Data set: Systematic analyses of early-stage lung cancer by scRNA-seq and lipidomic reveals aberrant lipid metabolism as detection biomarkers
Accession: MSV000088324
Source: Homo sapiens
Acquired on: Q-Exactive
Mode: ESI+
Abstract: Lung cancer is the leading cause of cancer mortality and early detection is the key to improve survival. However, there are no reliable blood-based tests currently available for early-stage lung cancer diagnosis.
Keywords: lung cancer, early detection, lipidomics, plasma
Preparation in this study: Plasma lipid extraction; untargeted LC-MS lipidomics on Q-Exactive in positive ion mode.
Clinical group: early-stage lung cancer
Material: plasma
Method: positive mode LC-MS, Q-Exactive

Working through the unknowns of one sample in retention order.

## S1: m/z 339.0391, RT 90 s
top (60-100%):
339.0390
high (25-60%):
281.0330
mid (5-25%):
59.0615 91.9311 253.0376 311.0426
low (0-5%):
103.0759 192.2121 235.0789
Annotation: Reads as metal adduct ion. (p = 0.63)

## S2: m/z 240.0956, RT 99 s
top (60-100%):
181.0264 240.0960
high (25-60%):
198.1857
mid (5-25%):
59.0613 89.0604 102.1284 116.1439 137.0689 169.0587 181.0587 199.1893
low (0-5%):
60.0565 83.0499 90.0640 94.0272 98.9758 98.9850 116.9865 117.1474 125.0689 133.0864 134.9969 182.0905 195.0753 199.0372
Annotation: By mass alone: 89.0604 C4H9O2+, 59.0613 C2H7N2+. Often a marker: 89.0604 (polyethylene glycol unit); isomers are possible. No formula scored well. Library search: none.

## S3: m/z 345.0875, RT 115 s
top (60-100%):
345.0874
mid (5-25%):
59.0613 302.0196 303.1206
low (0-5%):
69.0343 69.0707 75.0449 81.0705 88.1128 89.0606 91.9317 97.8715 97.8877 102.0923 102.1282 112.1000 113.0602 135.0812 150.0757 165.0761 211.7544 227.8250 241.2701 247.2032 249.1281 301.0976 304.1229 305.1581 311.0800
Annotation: By mass alone: 102.1282 C6H16N+, 89.0606 C4H9O2+, 88.1128 C5H14N+, 81.0705 C6H9+, 69.0707 C5H9+, 59.0613 C2H7N2+. No formula scored well. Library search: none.

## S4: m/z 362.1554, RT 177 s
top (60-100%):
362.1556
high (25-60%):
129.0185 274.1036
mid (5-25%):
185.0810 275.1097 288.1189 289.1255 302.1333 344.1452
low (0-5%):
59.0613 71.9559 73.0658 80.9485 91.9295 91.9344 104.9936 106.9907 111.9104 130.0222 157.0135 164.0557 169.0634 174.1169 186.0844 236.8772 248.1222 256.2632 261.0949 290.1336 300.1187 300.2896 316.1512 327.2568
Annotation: Mass differences fit H2O to 344.1452. By mass alone: 59.0613 C2H7N2+. No formula scored well. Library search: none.

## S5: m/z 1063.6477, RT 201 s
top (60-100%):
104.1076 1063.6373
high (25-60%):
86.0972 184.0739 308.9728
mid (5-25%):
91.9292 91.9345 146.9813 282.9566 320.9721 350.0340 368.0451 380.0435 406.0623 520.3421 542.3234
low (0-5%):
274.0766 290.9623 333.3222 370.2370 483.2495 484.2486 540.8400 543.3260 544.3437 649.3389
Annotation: By mass alone: 104.1076 C5H14NO+, 86.0972 C5H12N+. Often a marker: 104.1076 (choline); isomers are possible. No formula scored well. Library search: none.

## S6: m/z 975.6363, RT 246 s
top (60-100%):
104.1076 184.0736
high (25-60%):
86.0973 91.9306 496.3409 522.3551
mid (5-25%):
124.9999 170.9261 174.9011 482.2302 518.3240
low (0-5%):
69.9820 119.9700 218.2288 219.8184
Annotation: By mass alone: 104.1076 C5H14NO+, 86.0973 C5H12N+. Often a marker: 104.1076 (choline); isomers are possible. No formula scored well. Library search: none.

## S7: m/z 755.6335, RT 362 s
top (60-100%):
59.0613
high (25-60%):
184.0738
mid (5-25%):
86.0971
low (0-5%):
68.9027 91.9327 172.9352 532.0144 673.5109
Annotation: By mass alone: 86.0971 C5H12N+, 59.0613 C2H7N2+. No formula scored well. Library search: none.

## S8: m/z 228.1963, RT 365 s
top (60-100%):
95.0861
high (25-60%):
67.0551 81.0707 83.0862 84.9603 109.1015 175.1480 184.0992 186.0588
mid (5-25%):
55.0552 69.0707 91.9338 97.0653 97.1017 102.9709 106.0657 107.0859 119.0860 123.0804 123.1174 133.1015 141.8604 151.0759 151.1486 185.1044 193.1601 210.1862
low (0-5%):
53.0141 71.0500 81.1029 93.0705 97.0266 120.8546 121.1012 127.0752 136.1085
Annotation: [M+H]+ of C13H25NO2; a weak lead is 13-aminotridec-8-enoic acid, NCCCCC=CCCCCCCC(=O)O or something close to it. (p = 0.56).
Peak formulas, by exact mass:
- 55.0552 C4H7+
- 67.0551 C5H7+
- 69.0707 C5H9+
- 71.0500 C4H7O+
- 81.0707 C6H9+
- 83.0862 C6H11+
- 93.0705 C7H9+
- 95.0861 C7H11+
- 97.0653 C6H9O+
- 97.1017 C7H13+
- 106.0657 C7H8N+
- 107.0859 C8H11+
- 109.1015 C8H13+
- 119.0860 C9H11+
- 121.1012 C9H13+
- 123.0804 C8H11O+
- 123.1174 C9H15+
- 127.0752 C7H11O2+
- 133.1015 C10H13+
- 151.1486 C11H19+
- 175.1480 C13H19+
- 193.1601 C13H21O+
- 210.1862 C13H24NO+
Structure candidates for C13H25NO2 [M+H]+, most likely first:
- 13-aminotridec-8-enoic acid, NCCCCC=CCCCCCCC(=O)O: 56%
- something else: 44%

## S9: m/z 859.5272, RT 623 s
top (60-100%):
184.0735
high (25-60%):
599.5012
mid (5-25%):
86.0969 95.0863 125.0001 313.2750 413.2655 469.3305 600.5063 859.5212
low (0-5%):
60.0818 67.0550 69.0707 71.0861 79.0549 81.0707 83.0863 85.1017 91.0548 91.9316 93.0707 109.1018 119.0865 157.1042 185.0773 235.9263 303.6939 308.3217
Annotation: By mass alone: 95.0863 C7H11+, 86.0969 C5H12N+. No formula scored well. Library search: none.

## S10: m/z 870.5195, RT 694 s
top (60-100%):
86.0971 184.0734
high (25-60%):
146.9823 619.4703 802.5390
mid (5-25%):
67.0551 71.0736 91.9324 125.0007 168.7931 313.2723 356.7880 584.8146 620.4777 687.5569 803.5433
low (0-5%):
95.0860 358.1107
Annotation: By mass alone: 86.0971 C5H12N+, 67.0551 C5H7+. No formula scored well. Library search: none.

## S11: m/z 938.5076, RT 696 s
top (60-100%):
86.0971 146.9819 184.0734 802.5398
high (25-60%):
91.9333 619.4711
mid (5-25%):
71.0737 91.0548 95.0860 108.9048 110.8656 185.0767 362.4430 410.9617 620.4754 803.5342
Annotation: By mass alone: 95.0860 C7H11+, 91.0548 C7H7+, 86.0971 C5H12N+. No formula scored well. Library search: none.

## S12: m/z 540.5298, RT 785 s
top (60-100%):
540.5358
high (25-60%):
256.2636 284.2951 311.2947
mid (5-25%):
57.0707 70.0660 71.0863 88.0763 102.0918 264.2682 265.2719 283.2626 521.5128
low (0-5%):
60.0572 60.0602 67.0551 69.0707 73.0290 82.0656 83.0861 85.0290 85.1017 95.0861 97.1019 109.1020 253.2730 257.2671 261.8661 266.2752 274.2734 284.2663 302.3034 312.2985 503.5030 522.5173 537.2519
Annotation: By mass alone: 95.0861 C7H11+, 88.0763 C4H10NO+, 85.1017 C6H13+, 71.0863 C5H11+, 70.0660 C4H8N+, 57.0707 C4H9+. No formula scored well. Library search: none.

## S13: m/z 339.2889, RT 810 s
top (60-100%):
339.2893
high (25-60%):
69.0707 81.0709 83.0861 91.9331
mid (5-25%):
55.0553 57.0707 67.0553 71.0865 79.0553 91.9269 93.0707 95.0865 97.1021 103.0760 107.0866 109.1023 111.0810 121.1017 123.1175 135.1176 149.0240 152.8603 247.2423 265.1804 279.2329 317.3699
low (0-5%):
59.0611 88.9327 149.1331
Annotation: Composition C21H39O3+; not identified further. May be an in-source fragment. (p = 1.00).
Peak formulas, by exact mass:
- 55.0553 C4H7+
- 57.0707 C4H9+
- 67.0553 C5H7+
- 69.0707 C5H9+
- 71.0865 C5H11+
- 79.0553 C6H7+
- 81.0709 C6H9+
- 83.0861 C6H11+
- 93.0707 C7H9+
- 95.0865 C7H11+
- 97.1021 C7H13+
- 103.0760 C5H11O2+
- 107.0866 C8H11+
- 109.1023 C8H13+
- 111.0810 C7H11O+
- 121.1017 C9H13+
- 123.1175 C9H15+
- 135.1176 C10H15+
- 149.1331 C11H17+
- 247.2423 C18H31+
- 279.2329 C18H31O2+
- 339.2893 C21H39O3+ (precursor)

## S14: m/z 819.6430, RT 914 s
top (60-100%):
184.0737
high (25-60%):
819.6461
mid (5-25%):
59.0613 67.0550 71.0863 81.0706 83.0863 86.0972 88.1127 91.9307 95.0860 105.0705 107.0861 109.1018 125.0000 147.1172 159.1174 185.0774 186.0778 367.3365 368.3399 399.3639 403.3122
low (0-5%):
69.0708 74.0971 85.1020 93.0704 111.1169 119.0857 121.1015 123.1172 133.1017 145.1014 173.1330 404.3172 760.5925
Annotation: By mass alone: 159.1174 C12H15+, 109.1018 C8H13+, 107.0861 C8H11+, 105.0705 C8H9+, 95.0860 C7H11+, 88.1127 C5H14N+, 86.0972 C5H12N+, 83.0863 C6H11+, 81.0706 C6H9+, 71.0863 C5H11+, 67.0550 C5H7+, 59.0613 C2H7N2+. No formula scored well. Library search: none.

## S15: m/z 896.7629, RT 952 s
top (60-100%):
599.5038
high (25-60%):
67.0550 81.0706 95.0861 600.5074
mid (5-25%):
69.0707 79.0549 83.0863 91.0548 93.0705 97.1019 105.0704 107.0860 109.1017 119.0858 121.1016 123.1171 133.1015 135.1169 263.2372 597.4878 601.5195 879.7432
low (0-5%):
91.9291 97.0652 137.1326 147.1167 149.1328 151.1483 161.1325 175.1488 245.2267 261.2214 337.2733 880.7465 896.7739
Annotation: Ion C57H102NO6+, likely [M+NH4]+ of C57H98O6; structure open. Likely class: Glycerolipids. This scan alone may not settle the call. (p = 0.91).
Peak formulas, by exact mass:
- 67.0550 C5H7+
- 69.0707 C5H9+
- 79.0549 C6H7+
- 81.0706 C6H9+
- 83.0863 C6H11+
- 91.0548 C7H7+
- 93.0705 C7H9+
- 95.0861 C7H11+
- 97.1019 C7H13+
- 105.0704 C8H9+
- 107.0860 C8H11+
- 109.1017 C8H13+
- 119.0858 C9H11+
- 121.1016 C9H13+
- 123.1171 C9H15+
- 133.1015 C10H13+
- 135.1169 C10H15+
- 263.2372 C18H31O+
- 337.2733 C21H37O3+
- 597.4878 C39H65O4+
- 599.5038 C39H67O4+
- 601.5195 C39H69O4+
- 879.7432 C57H99O6+
- 896.7739 C57H102NO6+ (precursor)

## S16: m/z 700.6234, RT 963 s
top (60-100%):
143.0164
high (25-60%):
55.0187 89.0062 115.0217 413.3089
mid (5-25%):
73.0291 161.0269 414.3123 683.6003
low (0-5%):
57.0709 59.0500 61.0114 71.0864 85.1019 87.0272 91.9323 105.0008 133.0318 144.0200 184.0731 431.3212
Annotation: Tentative composition C42H86NO4S+. (p = 0.58).
Peak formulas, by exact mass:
- 55.0187 C3H3O+
- 73.0291 C3H5O2+
- 89.0062 C3H5OS+
- 115.0217 C5H7OS+
- 143.0164 C6H7O2S+
- 161.0269 C6H9O3S+
- 683.6003 C42H83O4S+
Structure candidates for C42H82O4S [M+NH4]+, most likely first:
- CC(C)CCCCCCCCCCCCCCCOC(=O)CCSCCC(=O)OCCCCCCCCCCCCCCCC(C)C: 20%
- octadecyl 3-(3-octadecoxy-3-oxopropyl)sulfanylpropanoate, CCCCCCCCCCCCCCCCCCOC(=O)CCSCCC(=O)OCCCCCCCCCCCCCCCCCC: 11%
- CCCCCCCCC(CCCCCCCC)COC(=O)CCSCCC(=O)OCC(CCCCCCCC)CCCCCCCC: 7%
- something else: 62%

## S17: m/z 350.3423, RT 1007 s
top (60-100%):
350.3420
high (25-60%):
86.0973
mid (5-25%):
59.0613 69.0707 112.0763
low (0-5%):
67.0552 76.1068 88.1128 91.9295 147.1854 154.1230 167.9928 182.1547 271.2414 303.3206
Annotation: Ion C23H44NO+, likely [M+H]+ of C23H43NO; structure open. Likely class: Piperidines. (p = 0.83).
Peak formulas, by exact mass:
- 67.0552 C5H7+
- 69.0707 C5H9+
- 86.0973 C5H12N+
- 88.1128 C5H14N+
- 112.0763 C6H10NO+
- 154.1230 C9H16NO+
- 182.1547 C11H20NO+
- 350.3420 C23H44NO+ (precursor)
